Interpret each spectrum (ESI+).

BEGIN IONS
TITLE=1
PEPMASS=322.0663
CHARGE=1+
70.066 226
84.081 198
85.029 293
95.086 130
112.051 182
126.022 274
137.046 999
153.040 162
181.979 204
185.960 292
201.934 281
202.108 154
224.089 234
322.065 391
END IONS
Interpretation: C9H18NNaO8P+; most likely C9H18NO8P as [M+Na]+. No structure assigned. Another ion of the same compound would help confirm this. Retention 0.9 min.
Peak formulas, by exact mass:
70.066 C4H8N+
84.081 C5H10N+
85.029 C4H5O2+
95.086 C7H11+
137.046 C4H9O5+
224.089 C9H15NNaO4+
322.065 precursor

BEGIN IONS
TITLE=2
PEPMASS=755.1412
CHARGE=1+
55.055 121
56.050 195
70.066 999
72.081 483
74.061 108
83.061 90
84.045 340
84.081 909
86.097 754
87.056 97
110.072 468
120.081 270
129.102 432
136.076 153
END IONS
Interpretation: Low-mass fragments fit 120.081 C8H10N+, 110.072 C5H8N3+, 87.056 C3H7N2O+, 86.097 C5H12N+, 84.081 C5H10N+, 84.045 C4H6NO+, 83.061 C4H7N2+, 74.061 C3H8NO+, 72.081 C4H10N+, 70.066 C4H8N+, 56.050 C3H6N+, 55.055 C4H7+. Possible markers: 120.081 (phenylalanine immonium), 110.072 (histidine immonium), 84.081 (lysine or pipecolate immonium). Retention 6.0 min.

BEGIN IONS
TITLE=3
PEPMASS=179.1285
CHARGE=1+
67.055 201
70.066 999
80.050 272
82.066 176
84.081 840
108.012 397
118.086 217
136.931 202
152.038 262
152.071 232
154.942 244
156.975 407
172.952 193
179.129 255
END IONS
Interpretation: Best ion formula, uncertain: C9H15N4+. Retention 0.4 min.

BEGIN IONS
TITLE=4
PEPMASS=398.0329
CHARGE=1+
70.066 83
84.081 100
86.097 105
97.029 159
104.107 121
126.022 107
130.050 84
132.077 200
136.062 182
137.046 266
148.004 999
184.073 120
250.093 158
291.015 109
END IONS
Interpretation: Low-mass fragments fit 130.050 C5H8NO3+, 104.107 C5H14NO+, 97.029 C5H5O2+, 86.097 C5H12N+, 84.081 C5H10N+, 70.066 C4H8N+. Retention 1.2 min.

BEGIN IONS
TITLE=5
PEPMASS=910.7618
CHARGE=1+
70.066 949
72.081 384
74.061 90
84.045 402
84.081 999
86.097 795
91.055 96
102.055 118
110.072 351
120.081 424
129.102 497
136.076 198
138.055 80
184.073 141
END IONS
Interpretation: Low-mass fragments fit 138.055 C7H8NO2+, 120.081 C8H10N+, 110.072 C5H8N3+, 102.055 C4H8NO2+, 91.055 C7H7+, 86.097 C5H12N+, 84.081 C5H10N+, 84.045 C4H6NO+, 74.061 C3H8NO+, 72.081 C4H10N+, 70.066 C4H8N+. Possible markers: 120.081 (phenylalanine immonium), 110.072 (histidine immonium), 84.081 (lysine or pipecolate immonium). Retention 5.9 min.

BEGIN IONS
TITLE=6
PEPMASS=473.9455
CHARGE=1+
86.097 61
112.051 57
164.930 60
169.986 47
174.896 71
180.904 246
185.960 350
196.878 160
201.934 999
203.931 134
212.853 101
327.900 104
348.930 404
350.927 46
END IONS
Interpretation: Likely inorganic or metal-containing ion. Retention 0.3 min.

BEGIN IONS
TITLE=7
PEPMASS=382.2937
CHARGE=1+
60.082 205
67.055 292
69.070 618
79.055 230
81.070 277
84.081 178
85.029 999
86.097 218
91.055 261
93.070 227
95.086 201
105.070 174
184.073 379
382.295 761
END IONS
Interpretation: Low-mass fragments fit 105.070 C8H9+, 95.086 C7H11+, 93.070 C7H9+, 91.055 C7H7+, 86.097 C5H12N+, 85.029 C4H5O2+, 84.081 C5H10N+, 81.070 C6H9+, 79.055 C6H7+, 69.070 C5H9+, 67.055 C5H7+, 60.082 C3H10N+. Possible markers: 91.055 (benzyl or tropylium), 85.029 (the acylcarnitine marker), 84.081 (lysine or pipecolate immonium). Retention 2.7 min.

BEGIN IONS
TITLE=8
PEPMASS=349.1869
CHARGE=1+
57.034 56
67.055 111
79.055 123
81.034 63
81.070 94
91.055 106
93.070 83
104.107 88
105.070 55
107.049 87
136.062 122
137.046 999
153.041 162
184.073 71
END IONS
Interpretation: Low-mass fragments fit 105.070 C8H9+, 104.107 C5H14NO+, 93.070 C7H9+, 91.055 C7H7+, 81.070 C6H9+, 81.034 C5H5O+, 79.055 C6H7+, 67.055 C5H7+, 57.034 C3H5O+. Formula candidates: C17H25N4O4+ 0.31. Retention 2.4 min.

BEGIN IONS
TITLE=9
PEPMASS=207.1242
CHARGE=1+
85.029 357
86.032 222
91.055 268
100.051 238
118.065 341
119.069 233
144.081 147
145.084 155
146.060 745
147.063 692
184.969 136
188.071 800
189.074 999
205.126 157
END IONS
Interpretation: Low-mass fragments fit 118.065 C8H8N+. Retention 0.9 min.

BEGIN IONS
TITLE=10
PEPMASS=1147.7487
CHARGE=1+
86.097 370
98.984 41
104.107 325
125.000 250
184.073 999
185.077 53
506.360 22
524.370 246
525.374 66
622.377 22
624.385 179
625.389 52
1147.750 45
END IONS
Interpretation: Low-mass fragments fit 104.107 C5H14NO+, 86.097 C5H12N+. Possible markers: 104.107 (choline). Retention 3.0 min.

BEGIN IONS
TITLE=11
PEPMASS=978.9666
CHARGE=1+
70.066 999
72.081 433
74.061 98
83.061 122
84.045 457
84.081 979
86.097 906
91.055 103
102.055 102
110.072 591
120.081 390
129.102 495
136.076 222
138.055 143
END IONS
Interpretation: Low-mass fragments fit 120.081 C8H10N+, 110.072 C5H8N3+, 102.055 C4H8NO2+, 91.055 C7H7+, 86.097 C5H12N+, 84.081 C5H10N+, 84.045 C4H6NO+, 83.061 C4H7N2+, 74.061 C3H8NO+, 72.081 C4H10N+, 70.066 C4H8N+. Possible markers: 120.081 (phenylalanine immonium), 110.072 (histidine immonium), 84.081 (lysine or pipecolate immonium). Retention 6.0 min.

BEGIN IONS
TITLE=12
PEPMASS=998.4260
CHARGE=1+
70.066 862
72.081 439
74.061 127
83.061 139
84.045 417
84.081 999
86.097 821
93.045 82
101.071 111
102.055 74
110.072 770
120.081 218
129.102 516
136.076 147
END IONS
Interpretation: Low-mass fragments fit 120.081 C8H10N+, 110.072 C5H8N3+, 102.055 C4H8NO2+, 101.071 C4H9N2O+, 93.045 C5H5N2+, 86.097 C5H12N+, 84.081 C5H10N+, 84.045 C4H6NO+, 83.061 C4H7N2+, 74.061 C3H8NO+, 72.081 C4H10N+, 70.066 C4H8N+. Possible markers: 120.081 (phenylalanine immonium), 110.072 (histidine immonium), 86.097 (leucine or isoleucine immonium). Retention 6.0 min.

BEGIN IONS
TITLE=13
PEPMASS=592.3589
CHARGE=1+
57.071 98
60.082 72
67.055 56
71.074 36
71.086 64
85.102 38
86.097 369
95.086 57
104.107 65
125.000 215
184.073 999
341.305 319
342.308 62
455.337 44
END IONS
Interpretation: Best ion formula, uncertain: C29H55NO9P+. Retention 3.0 min.
Peak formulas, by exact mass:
57.071 C4H9+
60.082 C3H10N+
67.055 C5H7+
71.086 C5H11+
86.097 C5H12N+
95.086 C7H11+
104.107 C5H14NO+
125.000 C2H6O4P+
341.305 C21H41O3+
455.337 C26H47O6+

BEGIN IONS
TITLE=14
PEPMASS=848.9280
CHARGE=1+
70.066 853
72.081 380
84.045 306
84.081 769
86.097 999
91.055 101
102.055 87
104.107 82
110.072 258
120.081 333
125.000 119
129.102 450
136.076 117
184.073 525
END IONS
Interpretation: Low-mass fragments fit 120.081 C8H10N+, 110.072 C5H8N3+, 104.107 C5H14NO+, 102.055 C4H8NO2+, 91.055 C7H7+, 86.097 C5H12N+, 84.081 C5H10N+, 84.045 C4H6NO+, 72.081 C4H10N+, 70.066 C4H8N+. Possible markers: 120.081 (phenylalanine immonium), 110.072 (histidine immonium), 84.081 (lysine or pipecolate immonium). Retention 5.9 min.

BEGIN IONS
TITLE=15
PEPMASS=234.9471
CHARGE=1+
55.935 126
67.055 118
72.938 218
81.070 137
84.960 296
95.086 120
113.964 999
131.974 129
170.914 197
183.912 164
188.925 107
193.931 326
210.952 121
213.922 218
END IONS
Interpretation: Likely inorganic or metal-containing ion. Retention 7.5 min.

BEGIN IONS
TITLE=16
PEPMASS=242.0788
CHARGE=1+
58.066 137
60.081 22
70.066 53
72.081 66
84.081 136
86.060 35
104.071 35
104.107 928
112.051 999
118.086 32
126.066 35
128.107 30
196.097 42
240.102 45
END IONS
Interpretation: Low-mass fragments fit 112.051 C4H6N3O+, 104.107 C5H14NO+, 84.081 C5H10N+, 72.081 C4H10N+, 70.066 C4H8N+, 58.066 C3H8N+. Possible markers: 104.107 (choline). Retention 0.3 min.

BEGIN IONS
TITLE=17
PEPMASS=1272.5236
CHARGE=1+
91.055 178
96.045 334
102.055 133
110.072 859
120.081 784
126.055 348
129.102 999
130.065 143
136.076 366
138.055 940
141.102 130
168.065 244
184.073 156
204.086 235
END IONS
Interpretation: Low-mass fragments fit 130.065 C9H8N+, 120.081 C8H10N+, 102.055 C4H8NO2+, 96.045 C5H6NO+, 91.055 C7H7+. Possible markers: 120.081 (phenylalanine immonium), 91.055 (benzyl or tropylium). Retention 5.9 min.

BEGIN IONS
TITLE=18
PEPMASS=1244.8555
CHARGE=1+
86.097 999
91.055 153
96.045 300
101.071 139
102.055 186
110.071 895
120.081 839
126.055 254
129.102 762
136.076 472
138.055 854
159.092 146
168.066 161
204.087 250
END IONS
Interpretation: Best ion formula, uncertain: C64H114N11O13+. Retention 5.9 min.
Structure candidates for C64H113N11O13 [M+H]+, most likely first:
CC=CCC(C)C(OC(C)=O)C1C(=O)NC(CC)C(=O)N(C)CC(=O)N(C)C(CC(C)C)C(=O)NC(C(C)C)C(=O)N(C)C(CC(C)C)C(=O)NC(C)C(=O)NC(C)C(=O)N(C)C(CC(C)C)C(=O)N(C)C(CC(C)C)C(=O)N(C)C(C(C)C)C(=O)N1C (0.23)
something else (0.77)
Peak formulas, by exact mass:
86.097 C5H12N+
91.055 C7H7+
96.045 C5H6NO+
101.071 C4H9N2O+
102.055 C4H8NO2+
110.071 C5H8N3+
120.081 C8H10N+
126.055 C6H8NO2+
129.102 C6H13N2O+
136.076 C8H10NO+
138.055 C7H8NO2+
159.092 C10H11N2+
168.066 C8H10NO3+
204.087 C8H14NO5+

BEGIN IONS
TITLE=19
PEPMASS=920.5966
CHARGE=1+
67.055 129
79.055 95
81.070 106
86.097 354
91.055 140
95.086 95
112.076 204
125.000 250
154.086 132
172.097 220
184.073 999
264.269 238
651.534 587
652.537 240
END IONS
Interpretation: Low-mass fragments fit 95.086 C7H11+, 91.055 C7H7+, 86.097 C5H12N+, 81.070 C6H9+, 79.055 C6H7+, 67.055 C5H7+. Retention 3.8 min.

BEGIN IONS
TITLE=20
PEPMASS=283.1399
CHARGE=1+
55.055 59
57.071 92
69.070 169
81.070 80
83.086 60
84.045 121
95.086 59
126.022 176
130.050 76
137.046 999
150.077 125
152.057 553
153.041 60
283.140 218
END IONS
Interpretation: Low-mass fragments fit 130.050 C5H8NO3+, 84.045 C4H6NO+, 83.086 C6H11+, 81.070 C6H9+, 69.070 C5H9+, 57.071 C4H9+, 55.055 C4H7+. Retention 0.9 min.

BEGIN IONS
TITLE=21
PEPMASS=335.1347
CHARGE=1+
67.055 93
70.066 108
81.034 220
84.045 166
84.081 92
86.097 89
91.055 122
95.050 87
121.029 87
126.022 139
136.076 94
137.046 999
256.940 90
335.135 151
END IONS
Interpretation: Formula candidates: C15H19N4O5+ 0.56. If right, neutral C15H18N4O5, [M+H]+. Assuming C15H19N4O5+: fragments: 136.076 C8H10NO+, 121.029 C7H5O2+, 95.050 C6H7O+, 91.055 C7H7+, 86.097 C5H12N+, 84.081 C5H10N+, 84.045 C4H6NO+, 81.034 C5H5O+, 70.066 C4H8N+, 67.055 C5H7+. Retention 1.4 min.

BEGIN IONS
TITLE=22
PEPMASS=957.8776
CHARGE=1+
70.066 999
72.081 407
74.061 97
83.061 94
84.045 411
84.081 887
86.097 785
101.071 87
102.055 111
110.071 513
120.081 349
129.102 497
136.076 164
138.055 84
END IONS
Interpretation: Low-mass fragments fit 120.081 C8H10N+, 110.071 C5H8N3+, 102.055 C4H8NO2+, 101.071 C4H9N2O+, 86.097 C5H12N+, 84.081 C5H10N+, 84.045 C4H6NO+, 83.061 C4H7N2+, 74.061 C3H8NO+, 72.081 C4H10N+, 70.066 C4H8N+. Possible markers: 120.081 (phenylalanine immonium), 110.071 (histidine immonium), 84.081 (lysine or pipecolate immonium). Retention 6.0 min.

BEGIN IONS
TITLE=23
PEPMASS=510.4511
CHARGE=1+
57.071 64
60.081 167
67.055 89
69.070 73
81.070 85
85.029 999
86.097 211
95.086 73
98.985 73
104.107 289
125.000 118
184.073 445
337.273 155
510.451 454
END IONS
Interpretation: Low-mass fragments fit 104.107 C5H14NO+, 95.086 C7H11+, 86.097 C5H12N+, 85.029 C4H5O2+, 81.070 C6H9+, 69.070 C5H9+, 67.055 C5H7+, 60.081 C3H10N+, 57.071 C4H9+. Possible markers: 104.107 (choline), 85.029 (the acylcarnitine marker). Retention 3.2 min.

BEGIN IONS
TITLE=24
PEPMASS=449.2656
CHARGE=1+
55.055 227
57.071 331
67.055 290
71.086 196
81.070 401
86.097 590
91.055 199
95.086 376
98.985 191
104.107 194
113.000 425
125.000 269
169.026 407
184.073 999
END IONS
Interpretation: Low-mass fragments fit 104.107 C5H14NO+, 95.086 C7H11+, 91.055 C7H7+, 86.097 C5H12N+, 81.070 C6H9+, 71.086 C5H11+, 67.055 C5H7+, 57.071 C4H9+, 55.055 C4H7+. Possible markers: 104.107 (choline), 91.055 (benzyl or tropylium). Retention 5.8 min.

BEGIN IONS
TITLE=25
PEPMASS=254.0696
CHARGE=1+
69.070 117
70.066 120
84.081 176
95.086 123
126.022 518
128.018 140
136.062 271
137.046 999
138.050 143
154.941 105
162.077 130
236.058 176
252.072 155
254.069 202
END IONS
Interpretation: Low-mass fragments fit 95.086 C7H11+, 84.081 C5H10N+, 70.066 C4H8N+, 69.070 C5H9+. Possible markers: 84.081 (lysine or pipecolate immonium). Retention 0.5 min.

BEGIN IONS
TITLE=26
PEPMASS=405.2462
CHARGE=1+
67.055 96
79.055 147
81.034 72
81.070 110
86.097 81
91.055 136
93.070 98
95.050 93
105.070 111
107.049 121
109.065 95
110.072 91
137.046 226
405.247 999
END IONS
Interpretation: Low-mass fragments fit 109.065 C7H9O+, 105.070 C8H9+, 95.050 C6H7O+, 93.070 C7H9+, 91.055 C7H7+, 86.097 C5H12N+, 81.070 C6H9+, 81.034 C5H5O+, 79.055 C6H7+, 67.055 C5H7+. Possible markers: 91.055 (benzyl or tropylium). Retention 2.3 min.

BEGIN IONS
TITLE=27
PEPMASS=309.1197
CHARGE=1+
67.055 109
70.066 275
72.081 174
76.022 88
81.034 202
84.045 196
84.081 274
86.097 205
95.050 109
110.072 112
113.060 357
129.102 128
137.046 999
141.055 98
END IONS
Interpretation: Low-mass fragments fit 95.050 C6H7O+, 86.097 C5H12N+, 84.081 C5H10N+, 84.045 C4H6NO+, 81.034 C5H5O+, 72.081 C4H10N+, 70.066 C4H8N+, 67.055 C5H7+. Possible markers: 84.081 (lysine or pipecolate immonium), 84.045 (glutamate or glutamine fragment), 70.066 (proline immonium). Formula candidates: C13H17N4O5+ 0.10. Retention 2.0 min.

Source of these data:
Organism or sample type: Mus musculus
MS platform: Q Exactive
Preparation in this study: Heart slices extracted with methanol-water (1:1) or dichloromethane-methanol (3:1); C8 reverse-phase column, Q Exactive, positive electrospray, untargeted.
Method: C8 column, positive mode, Q Exactive
Extract: methanol-water (1:1)
Material: heart slices
Latitude and longitude as deposited: 35.19 N, 97.44 W
Study: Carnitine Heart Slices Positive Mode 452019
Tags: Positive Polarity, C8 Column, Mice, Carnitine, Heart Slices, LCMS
